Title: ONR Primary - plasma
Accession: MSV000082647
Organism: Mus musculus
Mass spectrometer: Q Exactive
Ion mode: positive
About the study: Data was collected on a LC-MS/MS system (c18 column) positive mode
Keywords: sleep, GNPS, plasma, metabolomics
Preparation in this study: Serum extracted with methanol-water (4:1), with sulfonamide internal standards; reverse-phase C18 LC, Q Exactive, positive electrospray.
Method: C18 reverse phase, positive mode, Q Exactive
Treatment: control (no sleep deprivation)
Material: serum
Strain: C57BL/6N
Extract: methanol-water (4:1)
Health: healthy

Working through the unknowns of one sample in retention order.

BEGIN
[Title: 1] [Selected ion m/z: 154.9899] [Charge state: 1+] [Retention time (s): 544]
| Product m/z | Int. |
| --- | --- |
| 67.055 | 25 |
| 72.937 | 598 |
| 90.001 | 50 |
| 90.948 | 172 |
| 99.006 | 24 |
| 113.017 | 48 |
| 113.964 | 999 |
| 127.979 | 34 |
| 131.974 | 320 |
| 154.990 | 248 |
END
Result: Reads as inorganic or metal-containing ion.

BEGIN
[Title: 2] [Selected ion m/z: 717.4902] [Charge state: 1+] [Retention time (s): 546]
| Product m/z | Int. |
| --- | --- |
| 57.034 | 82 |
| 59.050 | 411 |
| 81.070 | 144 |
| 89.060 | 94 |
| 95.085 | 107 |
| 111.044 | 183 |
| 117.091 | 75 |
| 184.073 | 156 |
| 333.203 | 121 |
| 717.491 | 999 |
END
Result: Fragments with one fitting formula: 117.091 C6H13O2+, 111.044 C6H7O2+, 95.085 C7H11+, 89.060 C4H9O2+, 81.070 C6H9+, 59.050 C3H7O+, 57.034 C3H5O+. Often a marker: 89.060 (polyethylene glycol unit); isomers are possible. No formula scored well. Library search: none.

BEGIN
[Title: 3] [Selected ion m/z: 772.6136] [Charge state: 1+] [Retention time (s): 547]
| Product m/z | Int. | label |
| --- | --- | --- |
| 57.070 | 239 | C4H9+ |
| 59.050 | 237 | C3H7O+ |
| 71.086 | 280 | C5H11+ |
| 85.101 | 178 | C6H13+ |
| 87.044 | 142 | C4H7O2+ |
| 89.060 | 999 | C4H9O2+ |
| 117.091 | 143 | C6H13O2+ |
| 133.086 | 526 | C6H13O3+ |
| 177.112 | 149 | C8H17O4+ |
| 184.073 | 129 | C9H12O4+• |
END
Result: [M+NH4]+ of C40H82O12; a weak lead is CCCCCCCCCCCCCCCCCCOCCOCCOCCOCCOCCOCCOCCOCCOCCOCCOCCO or something close to it. Class: Organooxygen compounds.
Candidates for C40H82O12 [M+NH4]+, with the chance of each: CCCCCCCCCCCCCCCCCCOCCOCCOCCOCCOCCOCCOCCOCCOCCOCCOCCO (0.57); other (0.43)
